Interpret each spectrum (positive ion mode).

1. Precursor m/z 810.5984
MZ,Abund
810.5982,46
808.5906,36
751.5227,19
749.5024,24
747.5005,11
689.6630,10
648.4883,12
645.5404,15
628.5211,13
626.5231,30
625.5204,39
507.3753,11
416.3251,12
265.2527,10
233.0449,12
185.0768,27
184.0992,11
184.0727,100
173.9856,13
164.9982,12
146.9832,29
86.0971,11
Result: Probably PC 38:4, C46H84NO8P, as [M+H]+. Confidence 0.74. RT 12.2 min.
Peaks:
m/z 86.0971 C5H12N+
m/z 146.9832 C4H4O4P+
m/z 233.0449 C12H9O5+
m/z 265.2527 C18H33O+
m/z 416.3251 C23H47NO3P+
m/z 625.5204 C41H69O4+
m/z 751.5227 C43H76O8P+ (C3H9N lost)
m/z 810.5982 precursor

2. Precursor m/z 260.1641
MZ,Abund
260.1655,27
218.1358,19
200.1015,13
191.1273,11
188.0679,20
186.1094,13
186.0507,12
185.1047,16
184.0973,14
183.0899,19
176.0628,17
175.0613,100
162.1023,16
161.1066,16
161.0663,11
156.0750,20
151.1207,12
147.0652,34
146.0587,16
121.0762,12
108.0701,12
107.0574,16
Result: Ion C16H22NO2+, likely [M+H]+ of C16H21NO2; structure open. Some main peaks are unassigned, so the spectrum may be mixed. RT 12.4 min.

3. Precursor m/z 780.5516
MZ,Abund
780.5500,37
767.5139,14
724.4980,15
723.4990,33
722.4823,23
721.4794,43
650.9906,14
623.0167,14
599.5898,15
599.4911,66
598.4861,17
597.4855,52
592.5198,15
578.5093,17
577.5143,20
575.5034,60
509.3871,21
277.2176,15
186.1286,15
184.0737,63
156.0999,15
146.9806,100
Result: Best ion formula, uncertain: C44H79NO8P+. Class: Glycerophospholipids. Confidence 0.74. RT 12.5 min.
Peaks:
m/z 186.1286 C13H16N+
m/z 277.2176 C18H29O2+
m/z 575.5034 C37H67O4+
m/z 577.5143 C37H69O4+
m/z 578.5093 C36H68NO4+
m/z 721.4794 C41H70O8P+ (C3H9N lost)
m/z 723.4990 C41H72O8P+ (C3H7N lost)
m/z 780.5500 precursor

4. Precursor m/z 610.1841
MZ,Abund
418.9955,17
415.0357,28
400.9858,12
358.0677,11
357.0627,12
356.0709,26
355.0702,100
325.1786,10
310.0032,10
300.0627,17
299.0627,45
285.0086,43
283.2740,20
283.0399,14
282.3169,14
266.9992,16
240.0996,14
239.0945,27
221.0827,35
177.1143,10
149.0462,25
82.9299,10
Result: Reads as siloxane background ion. This scan alone may not settle the call. Confidence 0.93. RT 12.6 min.

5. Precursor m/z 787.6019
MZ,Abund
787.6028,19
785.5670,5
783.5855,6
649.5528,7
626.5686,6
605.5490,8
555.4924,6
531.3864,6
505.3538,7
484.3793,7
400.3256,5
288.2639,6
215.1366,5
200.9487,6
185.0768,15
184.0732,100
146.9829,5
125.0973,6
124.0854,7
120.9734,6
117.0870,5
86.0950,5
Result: Best ion formula, uncertain: C43H84N2O8P+. RT 12.7 min.
Peaks:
m/z 86.0950 C5H12N+
m/z 146.9829 C4H4O4P+
m/z 215.1366 C10H19N2O3+
m/z 626.5686 C38H76NO5+

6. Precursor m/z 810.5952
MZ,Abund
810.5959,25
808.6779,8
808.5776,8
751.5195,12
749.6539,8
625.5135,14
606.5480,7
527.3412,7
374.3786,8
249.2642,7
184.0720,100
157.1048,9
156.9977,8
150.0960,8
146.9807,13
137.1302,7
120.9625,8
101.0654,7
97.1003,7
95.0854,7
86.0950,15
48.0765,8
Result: Probably PC 38:4, C46H84NO8P, as [M+H]+. Confidence 0.74. RT 12.7 min.
Peaks:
m/z 86.0950 C5H12N+
m/z 95.0854 C7H11+
m/z 97.1003 C7H13+
m/z 374.3786 C26H48N+
m/z 751.5195 C43H76O8P+ (C3H9N lost)
m/z 810.5959 precursor

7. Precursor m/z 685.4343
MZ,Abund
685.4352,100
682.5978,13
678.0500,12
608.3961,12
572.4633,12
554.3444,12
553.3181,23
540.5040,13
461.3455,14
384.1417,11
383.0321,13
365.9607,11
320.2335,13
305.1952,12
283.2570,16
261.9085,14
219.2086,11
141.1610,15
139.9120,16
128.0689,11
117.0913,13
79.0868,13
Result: Composition C42H63NaO4P+; not identified further. This ion alone may not settle the call. RT 12.8 min.

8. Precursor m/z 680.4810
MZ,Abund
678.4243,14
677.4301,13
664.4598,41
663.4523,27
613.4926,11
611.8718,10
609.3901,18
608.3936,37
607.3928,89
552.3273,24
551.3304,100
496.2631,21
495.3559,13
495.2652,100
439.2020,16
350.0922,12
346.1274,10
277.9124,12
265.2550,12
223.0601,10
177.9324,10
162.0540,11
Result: Best ion formula, uncertain: C42H67NO4P+. Class: Organic phosphoric acids and derivatives. This scan alone may not settle the call. Confidence 0.83. RT 12.8 min.
Peaks:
m/z 439.2020 C26H32O4P+
m/z 495.2652 C30H40O4P+
m/z 495.3559 C29H52O4P+
m/z 496.2631 C29H39NO4P+
m/z 551.3304 C34H48O4P+
m/z 607.3928 C38H56O4P+ (C4H11N lost)
m/z 663.4523 C42H64O4P+ (NH3 lost)

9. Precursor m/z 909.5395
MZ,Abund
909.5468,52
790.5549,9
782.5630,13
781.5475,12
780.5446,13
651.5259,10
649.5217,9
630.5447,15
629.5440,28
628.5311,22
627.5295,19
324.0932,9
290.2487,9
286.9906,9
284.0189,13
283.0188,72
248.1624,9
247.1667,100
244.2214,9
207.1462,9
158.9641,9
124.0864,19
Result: Tentatively the lipid PI 38:4 (C47H83O13P, [M+Na]+). This scan alone may not settle the call. Confidence 0.68. RT 13.2 min.

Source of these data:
Study organism: Homo sapiens
Acquired on: maXis
Preparation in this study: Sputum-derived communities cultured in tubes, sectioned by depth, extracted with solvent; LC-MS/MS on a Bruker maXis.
Treatment: tobramycin
Material: sputum culture section
Project: 3D WinCF Tubes
